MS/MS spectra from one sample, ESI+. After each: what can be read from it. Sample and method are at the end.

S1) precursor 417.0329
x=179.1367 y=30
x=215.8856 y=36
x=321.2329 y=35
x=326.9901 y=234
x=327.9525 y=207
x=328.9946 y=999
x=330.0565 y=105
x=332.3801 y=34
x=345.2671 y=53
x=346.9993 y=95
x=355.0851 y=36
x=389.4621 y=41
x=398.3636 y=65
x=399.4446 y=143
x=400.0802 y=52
Likely inorganic or metal-containing ion. A better scan would help confirm this. Estimated probability 0.78. RT 1151 s.

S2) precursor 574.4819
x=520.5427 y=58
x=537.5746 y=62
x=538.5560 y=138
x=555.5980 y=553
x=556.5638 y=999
Best ion formula, uncertain: C36H64NO4+. A better scan would help confirm this. Much of the strong signal is not assigned to this ion. RT 1163 s.

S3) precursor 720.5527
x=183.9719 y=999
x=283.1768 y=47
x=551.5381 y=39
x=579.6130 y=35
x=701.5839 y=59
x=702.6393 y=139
Best ion formula, uncertain: C39H79NO8P+. A better scan would help confirm this. Much of the strong signal is not assigned to this ion. RT 1139 s.

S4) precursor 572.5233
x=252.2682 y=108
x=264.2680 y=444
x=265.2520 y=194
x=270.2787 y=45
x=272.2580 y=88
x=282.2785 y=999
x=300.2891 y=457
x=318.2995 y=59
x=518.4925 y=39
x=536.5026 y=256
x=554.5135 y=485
Tentatively the lipid Cer 34:0;O4 (C34H69NO5, [M+H]+). Estimated probability 0.56. RT 1158 s.
Peak assignments: m/z 554.5135 C34H68NO4+ (H2O lost); m/z 536.5026 C34H66NO3+ (2 H2O lost); m/z 318.2995 C18H40NO3+; m/z 300.2891 C18H38NO2+; m/z 282.2785 C18H36NO+; m/z 272.2580 C16H34NO2+; m/z 270.2787 C17H36NO+; m/z 265.2520 C18H33O+; m/z 264.2680 C18H34N+; m/z 252.2682 C17H34N+

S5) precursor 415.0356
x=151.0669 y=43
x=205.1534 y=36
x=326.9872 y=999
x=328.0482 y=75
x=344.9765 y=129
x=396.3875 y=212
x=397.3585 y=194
Likely inorganic or metal-containing ion. A better scan would help confirm this. Estimated probability 0.78. RT 1143 s.

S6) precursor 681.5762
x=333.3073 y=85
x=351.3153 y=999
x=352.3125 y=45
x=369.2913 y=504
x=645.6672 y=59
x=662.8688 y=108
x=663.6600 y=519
Composition C40H77N2O6+; not identified further. A better scan would help confirm this. RT 1156 s.

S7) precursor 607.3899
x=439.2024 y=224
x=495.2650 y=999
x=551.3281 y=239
Ion C38H56O4P+, likely [M+H]+ of C38H55O4P; structure open. Class: Organic phosphoric acids and derivatives. Estimated probability 0.88. RT 1161 s.
Peak assignments: m/z 551.3281 C34H48O4P+ (C4H8 lost); m/z 495.2650 C30H40O4P+ (C8H16 lost); m/z 439.2024 C26H32O4P+ (C12H24 lost)
Candidates for C38H55O4P [M+H]+, with the chance of each: CC(C)(C)c1ccc(OP(=O)(Oc2ccc(C(C)(C)C)cc2C(C)(C)C)Oc2ccc(C(C)(C)C)cc2C(C)(C)C)cc1 (in silico) (0.16); (2-tert-butylphenyl) bis(2,4-ditert-butylphenyl) phosphate, CC(C)(C)c1ccc(OP(=O)(Oc2ccccc2C(C)(C)C)Oc2ccc(C(C)(C)C)cc2C(C)(C)C)c(C(C)(C)C)c1 (0.04); something else (0.80)

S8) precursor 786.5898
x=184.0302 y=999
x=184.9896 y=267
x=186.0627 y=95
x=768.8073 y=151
Tentatively the lipid PC 36:3 (C44H82NO8P, [M+H]+). The selected precursor is its M+2 isotope peak. Estimated probability 0.60. RT 1178 s.

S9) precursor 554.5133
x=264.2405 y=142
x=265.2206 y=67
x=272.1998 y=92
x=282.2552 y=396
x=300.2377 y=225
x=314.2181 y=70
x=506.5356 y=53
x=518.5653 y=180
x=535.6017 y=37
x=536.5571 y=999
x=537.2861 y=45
Composition C34H68NO4+; not identified further. A better scan would help confirm this. Much of the strong signal is not assigned to this ion. RT 1162 s.

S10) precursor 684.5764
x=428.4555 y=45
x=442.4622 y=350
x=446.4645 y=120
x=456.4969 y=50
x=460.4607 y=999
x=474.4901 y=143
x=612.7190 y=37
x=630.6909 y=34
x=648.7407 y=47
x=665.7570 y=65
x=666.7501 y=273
Ion C40H78NO7+, likely [M+H]+ of C40H77NO7; structure open. A better scan would help confirm this. Estimated probability 0.90. RT 1180 s.
Peak assignments: m/z 442.4622 C28H60NO2+

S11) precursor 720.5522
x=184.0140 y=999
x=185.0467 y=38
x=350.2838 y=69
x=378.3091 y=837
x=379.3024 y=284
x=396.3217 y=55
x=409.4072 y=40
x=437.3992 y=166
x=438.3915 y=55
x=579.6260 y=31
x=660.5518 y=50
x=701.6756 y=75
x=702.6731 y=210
Composition C39H79NO8P+; not identified further. A better scan would help confirm this. RT 1171 s.

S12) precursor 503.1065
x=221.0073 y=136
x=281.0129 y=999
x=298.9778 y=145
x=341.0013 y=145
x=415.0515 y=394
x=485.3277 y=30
Likely siloxane background ion. A better scan would help confirm this. Estimated probability 0.93. RT 1154 s.

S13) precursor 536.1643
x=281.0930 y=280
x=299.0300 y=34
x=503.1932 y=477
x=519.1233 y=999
Likely siloxane background ion. A better scan would help confirm this. Estimated probability 0.93. RT 1141 s.

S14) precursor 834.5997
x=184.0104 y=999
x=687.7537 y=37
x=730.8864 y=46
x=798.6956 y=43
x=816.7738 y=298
Best ion formula, uncertain: C48H85NO8P+. A better scan would help confirm this. RT 1176 s.

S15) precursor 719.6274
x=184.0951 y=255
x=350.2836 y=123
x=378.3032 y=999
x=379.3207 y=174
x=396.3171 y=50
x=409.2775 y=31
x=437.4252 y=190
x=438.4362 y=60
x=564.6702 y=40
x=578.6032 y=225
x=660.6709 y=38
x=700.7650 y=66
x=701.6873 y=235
Best ion formula, uncertain: C44H83N2O5+. A better scan would help confirm this. Estimated probability 0.69. RT 1171 s.
Peak assignments: m/z 379.3207 C24H43O3+; m/z 378.3032 C26H38N2+•; m/z 350.2836 C25H36N+

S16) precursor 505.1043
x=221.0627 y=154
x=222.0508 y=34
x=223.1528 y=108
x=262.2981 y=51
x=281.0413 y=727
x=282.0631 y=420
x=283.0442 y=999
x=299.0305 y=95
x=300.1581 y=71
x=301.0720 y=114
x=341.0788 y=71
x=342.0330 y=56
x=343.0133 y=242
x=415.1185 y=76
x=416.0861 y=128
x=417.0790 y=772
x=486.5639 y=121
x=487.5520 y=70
Likely siloxane background ion. A better scan would help confirm this. Estimated probability 0.93. RT 1152 s.

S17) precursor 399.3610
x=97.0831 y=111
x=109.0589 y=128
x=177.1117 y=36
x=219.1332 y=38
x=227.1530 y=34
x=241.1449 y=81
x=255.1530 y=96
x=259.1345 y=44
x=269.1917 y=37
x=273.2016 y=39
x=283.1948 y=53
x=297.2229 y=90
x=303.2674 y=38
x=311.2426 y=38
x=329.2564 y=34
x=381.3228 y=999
Composition C28H47O+; not identified further. A better scan would help confirm this. Much of the strong signal is not assigned to this ion. RT 1163 s.

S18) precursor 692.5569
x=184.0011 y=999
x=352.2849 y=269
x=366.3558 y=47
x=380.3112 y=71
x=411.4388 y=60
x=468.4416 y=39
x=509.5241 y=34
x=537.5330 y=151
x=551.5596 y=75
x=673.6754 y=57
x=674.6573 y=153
Best ion formula, uncertain: C38H79NO7P+. A better scan would help confirm this. RT 1158 s.

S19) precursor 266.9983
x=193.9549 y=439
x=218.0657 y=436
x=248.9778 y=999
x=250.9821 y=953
Likely inorganic or metal-containing ion. Estimated probability 0.65. RT 1146 s.

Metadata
Source given for the study: soil microbial community
Acquired on: LTQ Orbitrap Velos Pro
Material: arid grassland soil
Method: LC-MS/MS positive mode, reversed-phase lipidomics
Time: 20 min after wet-up
Treatment: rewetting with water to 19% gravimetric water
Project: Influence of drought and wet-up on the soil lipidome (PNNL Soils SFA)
